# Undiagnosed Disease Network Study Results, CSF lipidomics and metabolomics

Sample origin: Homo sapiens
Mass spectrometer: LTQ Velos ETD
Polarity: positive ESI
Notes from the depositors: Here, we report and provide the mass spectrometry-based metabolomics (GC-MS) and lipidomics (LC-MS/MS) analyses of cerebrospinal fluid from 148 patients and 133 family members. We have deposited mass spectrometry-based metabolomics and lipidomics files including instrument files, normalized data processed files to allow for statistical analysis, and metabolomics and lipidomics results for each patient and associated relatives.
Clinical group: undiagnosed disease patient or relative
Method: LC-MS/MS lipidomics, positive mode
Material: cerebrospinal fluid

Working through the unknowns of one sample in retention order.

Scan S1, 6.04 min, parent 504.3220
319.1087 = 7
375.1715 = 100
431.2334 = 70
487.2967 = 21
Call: Tentative composition C29H47NO4P+. (p = 0.59).
Possible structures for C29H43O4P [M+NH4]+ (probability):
  CC(C)(C)c1cc2c(c(C(C)(C)C)c1)OP(=O)(O)Oc1c(cc(C(C)(C)C)cc1C(C)(C)C)C2, p=0.47
  none of these, p=0.53
Fragment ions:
  487.2967: C29H44O4P+ (NH3 lost)
  431.2334: C25H36O4P+ (C4H11N lost)
  375.1715: C21H28O4P+ (C8H19N lost)
  319.1087: C17H20O4P+ (C12H27N lost)

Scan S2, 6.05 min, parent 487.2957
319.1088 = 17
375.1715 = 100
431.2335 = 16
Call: Tentatively CC(C)(C)c1cc2c(c(C(C)(C)C)c1)OP(=O)(O)Oc1c(cc(C(C)(C)C)cc1C(C)(C)C)C2 (C29H43O4P, [M+H]+). Likely class: Organic phosphoric acids and derivatives. (p = 0.53).
Possible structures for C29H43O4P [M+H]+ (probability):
  CC(C)(C)c1cc2c(c(C(C)(C)C)c1)OP(=O)(O)Oc1c(cc(C(C)(C)C)cc1C(C)(C)C)C2, p=0.53
  CC(C)(C)c1ccc2c(C(C)(C)C)c1Cc1c(C(C)(C)C)ccc(c1C(C)(C)C)OP(=O)(O)O2, p=0.04
  COP1(=O)Oc2c(cc(C(C)(C)C)cc2C(C)(C)C)-c2cc(C(C)(C)C)cc(C(C)(C)C)c2O1, p=0.04
  CC(C)(C)c1cc2c(c(C(C)(C)C)c1)Cc1c(cc(C(C)(C)C)cc1C(C)(C)C)OP(=O)(O)O2, p=0.04
  none of these, p=0.35
Fragment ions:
  431.2335: C25H36O4P+ (C4H8 lost)
  375.1715: C21H28O4P+ (C8H16 lost)
  319.1088: C17H20O4P+ (C12H24 lost)

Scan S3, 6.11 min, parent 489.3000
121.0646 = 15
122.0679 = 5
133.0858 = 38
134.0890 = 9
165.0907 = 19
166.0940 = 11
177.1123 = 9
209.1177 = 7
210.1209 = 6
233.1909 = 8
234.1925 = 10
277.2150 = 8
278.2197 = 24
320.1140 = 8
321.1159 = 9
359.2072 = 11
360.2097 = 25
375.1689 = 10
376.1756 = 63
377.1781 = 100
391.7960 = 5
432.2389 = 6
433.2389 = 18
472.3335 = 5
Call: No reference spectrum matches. Formula: undetermined. Mass differences fit C4H8 to 433.2389. Fragments with one fitting formula: 133.0858 C6H13O3+, 121.0646 C8H9O+.

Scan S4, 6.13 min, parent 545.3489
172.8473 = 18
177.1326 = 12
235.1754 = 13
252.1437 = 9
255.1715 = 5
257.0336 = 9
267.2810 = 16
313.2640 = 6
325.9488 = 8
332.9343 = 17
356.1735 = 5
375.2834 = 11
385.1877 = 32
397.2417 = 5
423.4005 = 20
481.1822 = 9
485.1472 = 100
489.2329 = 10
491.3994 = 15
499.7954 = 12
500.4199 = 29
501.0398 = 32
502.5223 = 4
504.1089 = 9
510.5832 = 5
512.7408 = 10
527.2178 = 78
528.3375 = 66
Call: Tentative composition C31H50N2O4P+. This ion alone may not settle the call. Some main peaks are unassigned, so the spectrum may be mixed.

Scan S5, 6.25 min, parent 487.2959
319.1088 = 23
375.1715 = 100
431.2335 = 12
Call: Tentatively CC(C)(C)c1cc2c(c(C(C)(C)C)c1)OP(=O)(O)Oc1c(cc(C(C)(C)C)cc1C(C)(C)C)C2 (C29H43O4P, [M+H]+). Likely class: Organic phosphoric acids and derivatives. (p = 0.54).
Possible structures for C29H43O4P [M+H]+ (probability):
  CC(C)(C)c1cc2c(c(C(C)(C)C)c1)OP(=O)(O)Oc1c(cc(C(C)(C)C)cc1C(C)(C)C)C2, p=0.54
  CC(C)(C)c1ccc2c(C(C)(C)C)c1Cc1c(C(C)(C)C)ccc(c1C(C)(C)C)OP(=O)(O)O2, p=0.04
  COP1(=O)Oc2c(cc(C(C)(C)C)cc2C(C)(C)C)-c2cc(C(C)(C)C)cc(C(C)(C)C)c2O1, p=0.04
  CC(C)(C)c1cc2c(c(C(C)(C)C)c1)Cc1c(cc(C(C)(C)C)cc1C(C)(C)C)OP(=O)(O)O2, p=0.04
  none of these, p=0.34
Fragment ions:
  431.2335: C25H36O4P+ (C4H8 lost)
  375.1715: C21H28O4P+ (C8H16 lost)
  319.1088: C17H20O4P+ (C12H24 lost)

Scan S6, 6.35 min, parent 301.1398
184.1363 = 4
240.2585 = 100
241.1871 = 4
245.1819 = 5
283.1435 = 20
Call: The ion is C16H22NaO4+. This ion alone may not settle the call.

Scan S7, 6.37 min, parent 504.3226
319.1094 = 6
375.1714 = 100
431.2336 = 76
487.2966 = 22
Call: Tentative composition C29H47NO4P+. (p = 0.59).
Possible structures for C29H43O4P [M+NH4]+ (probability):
  CC(C)(C)c1cc2c(c(C(C)(C)C)c1)OP(=O)(O)Oc1c(cc(C(C)(C)C)cc1C(C)(C)C)C2, p=0.47
  none of these, p=0.53
Fragment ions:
  487.2966: C29H44O4P+ (NH3 lost)
  431.2336: C25H36O4P+ (C4H11N lost)
  375.1714: C21H28O4P+ (C8H19N lost)
  319.1094: C17H20O4P+ (C12H27N lost)

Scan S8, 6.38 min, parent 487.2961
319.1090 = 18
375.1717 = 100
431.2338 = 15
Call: Tentatively CC(C)(C)c1cc2c(c(C(C)(C)C)c1)OP(=O)(O)Oc1c(cc(C(C)(C)C)cc1C(C)(C)C)C2 (C29H43O4P, [M+H]+). Likely class: Organic phosphoric acids and derivatives. (p = 0.53).
Possible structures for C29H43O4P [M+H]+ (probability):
  CC(C)(C)c1cc2c(c(C(C)(C)C)c1)OP(=O)(O)Oc1c(cc(C(C)(C)C)cc1C(C)(C)C)C2, p=0.53
  CC(C)(C)c1ccc2c(C(C)(C)C)c1Cc1c(C(C)(C)C)ccc(c1C(C)(C)C)OP(=O)(O)O2, p=0.04
  COP1(=O)Oc2c(cc(C(C)(C)C)cc2C(C)(C)C)-c2cc(C(C)(C)C)cc(C(C)(C)C)c2O1, p=0.04
  CC(C)(C)c1cc2c(c(C(C)(C)C)c1)Cc1c(cc(C(C)(C)C)cc1C(C)(C)C)OP(=O)(O)O2, p=0.04
  none of these, p=0.35
Fragment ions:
  431.2338: C25H36O4P+ (C4H8 lost)
  375.1717: C21H28O4P+ (C8H16 lost)
  319.1090: C17H20O4P+ (C12H24 lost)

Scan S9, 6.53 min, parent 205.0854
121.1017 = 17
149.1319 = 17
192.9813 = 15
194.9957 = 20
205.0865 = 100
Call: Tentative composition C12H13O3+. This scan alone may not settle the call.

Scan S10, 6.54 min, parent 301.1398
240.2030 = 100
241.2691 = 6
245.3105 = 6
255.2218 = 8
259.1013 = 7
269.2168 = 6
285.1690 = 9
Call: Tentative composition C16H22NaO4+. This ion alone may not settle the call.

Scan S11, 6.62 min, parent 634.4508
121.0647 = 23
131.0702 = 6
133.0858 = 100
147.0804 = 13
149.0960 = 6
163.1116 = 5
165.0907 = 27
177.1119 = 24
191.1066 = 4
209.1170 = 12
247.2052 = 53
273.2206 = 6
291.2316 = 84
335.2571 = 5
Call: Tentatively Nonoxynol-9, CCCCCCCCCc1ccc(OCCOCCOCCOCCOCCOCCOCCOCCOCCO)cc1 (C33H60O10, [M+NH4]+). Likely class: Phenol ethers. (p = 0.52).
Possible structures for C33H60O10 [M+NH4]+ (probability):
  Nonoxynol-9, CCCCCCCCCc1ccc(OCCOCCOCCOCCOCCOCCOCCOCCOCCO)cc1, p=0.52
  CCC(C)CCC(CC)c1ccc(OCCOCCOCCOCCOCCOCCOCCOCCOCCO)cc1, p=0.07
  CCC(C)CC(C)(CC)c1ccc(OCCOCCOCCOCCOCCOCCOCCOCCOCCO)cc1, p=0.06
  CCCCCCC(C)(C)c1ccc(OCCOCCOCCOCCOCCOCCOCCOCCOCCO)cc1, p=0.05
  none of these, p=0.30
Fragment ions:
  335.2571: C21H35O3+
  291.2316: C19H31O2+
  273.2206: C19H29O+
  247.2052: C17H27O+
  209.1170: C12H17O3+
  191.1066: C12H15O2+
  177.1119: C8H17O4+
  165.0907: C10H13O2+
  163.1116: C11H15O+
  149.0960: C10H13O+
  147.0804: C10H11O+
  133.0858: C6H13O3+
  131.0702: C6H11O3+
  121.0647: C8H9O+

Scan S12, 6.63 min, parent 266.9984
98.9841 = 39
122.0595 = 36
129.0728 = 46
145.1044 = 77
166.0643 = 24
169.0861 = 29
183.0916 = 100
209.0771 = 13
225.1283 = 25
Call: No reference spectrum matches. Formula: undetermined.

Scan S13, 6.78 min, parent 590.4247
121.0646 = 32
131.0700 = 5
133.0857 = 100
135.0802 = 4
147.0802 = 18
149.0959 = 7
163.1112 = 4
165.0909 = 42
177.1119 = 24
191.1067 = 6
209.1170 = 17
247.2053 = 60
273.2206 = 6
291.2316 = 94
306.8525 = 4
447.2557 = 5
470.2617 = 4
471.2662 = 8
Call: Tentatively CCCCCCCCCc1ccc(OCCOCCOCCOCCOCCOCCOCCOCCO)cc1 or a related isomer (C31H56O9, [M+NH4]+). (p = 0.52).
Possible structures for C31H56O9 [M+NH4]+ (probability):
  CCCCCCCCCc1ccc(OCCOCCOCCOCCOCCOCCOCCOCCO)cc1, p=0.32
  CCCCCCC(C)(C)c1ccc(OCCOCCOCCOCCOCCOCCOCCOCCO)cc1, p=0.06
  CCC(C)CCC(CC)c1ccc(OCCOCCOCCOCCOCCOCCOCCOCCO)cc1, p=0.04
  CCCCC(CCCC)c1ccc(OCCOCCOCCOCCOCCOCCOCCOCCO)cc1, p=0.04
  CCCCCC(C)(CC)c1ccc(OCCOCCOCCOCCOCCOCCOCCOCCO)cc1, p=0.03
  none of these, p=0.51
Fragment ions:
  291.2316: C19H31O2+
  273.2206: C19H29O+
  247.2053: C17H27O+
  209.1170: C12H17O3+
  191.1067: C12H15O2+
  165.0909: C10H13O2+
  163.1112: C11H15O+
  149.0959: C10H13O+
  147.0802: C10H11O+
  135.0802: C9H11O+
  131.0700: C6H11O3+
  121.0646: C8H9O+

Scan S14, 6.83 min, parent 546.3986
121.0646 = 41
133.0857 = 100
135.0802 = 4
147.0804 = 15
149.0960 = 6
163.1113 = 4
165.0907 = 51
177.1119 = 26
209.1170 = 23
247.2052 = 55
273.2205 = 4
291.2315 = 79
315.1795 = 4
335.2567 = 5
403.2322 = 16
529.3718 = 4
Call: Tentatively CCCCCCCCCc1ccc(OCCOCCOCCOCCOCCOCCOCCO)cc1 or a related isomer (C29H52O8, [M+NH4]+). (p = 0.51).
Possible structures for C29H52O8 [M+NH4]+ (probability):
  CCCCCCCCCc1ccc(OCCOCCOCCOCCOCCOCCOCCO)cc1, p=0.21
  CCCCCCC(C)(C)c1ccc(OCCOCCOCCOCCOCCOCCOCCO)cc1, p=0.17
  none of these, p=0.62
Fragment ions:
  529.3718: C29H53O8+ (NH3 lost)
  403.2322: C20H35O8+ (C9H21N lost)
  315.1795: C16H27O6+
  291.2315: C19H31O2+
  273.2205: C19H29O+
  247.2052: C17H27O+
  209.1170: C12H17O3+
  165.0907: C10H13O2+
  163.1113: C11H15O+
  149.0960: C10H13O+
  147.0804: C10H11O+
  135.0802: C9H11O+
  121.0646: C8H9O+

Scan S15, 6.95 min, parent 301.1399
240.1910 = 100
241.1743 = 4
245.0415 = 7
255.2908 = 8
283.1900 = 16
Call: The ion is C16H22NaO4+. This ion alone may not settle the call.

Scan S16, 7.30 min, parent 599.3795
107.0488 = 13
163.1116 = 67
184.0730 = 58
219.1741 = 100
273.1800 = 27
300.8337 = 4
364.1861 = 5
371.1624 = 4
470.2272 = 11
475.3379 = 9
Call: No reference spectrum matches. Formula: undetermined. Fragments with one fitting formula: 163.1116 C11H15O+, 107.0488 C7H7O+.

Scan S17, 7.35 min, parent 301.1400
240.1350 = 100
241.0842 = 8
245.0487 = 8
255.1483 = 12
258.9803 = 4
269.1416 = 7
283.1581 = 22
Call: Tentative composition C16H22NaO4+. (p = 0.68).
Fragment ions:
  241.0842: C13H14NaO3+ (C3H8O lost)
  240.1350: C13H20O4+•

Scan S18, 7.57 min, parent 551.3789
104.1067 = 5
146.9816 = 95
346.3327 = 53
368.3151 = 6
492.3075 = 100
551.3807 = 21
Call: Tentative composition C32H52N2NaO4+. This ion alone may not settle the call. (p = 0.67).
Fragment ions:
  551.3807: precursor
  492.3075: C29H43NNaO4+ (C3H9N lost)
  368.3151: C22H42NO3+ (C10H10NNaO lost)
  104.1067: C5H14NO+

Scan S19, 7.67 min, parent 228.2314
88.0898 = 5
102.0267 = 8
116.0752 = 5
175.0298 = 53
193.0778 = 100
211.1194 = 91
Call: Tentative composition C14H30NO+. This scan alone may not settle the call. Some main peaks are unassigned, so the spectrum may be mixed.
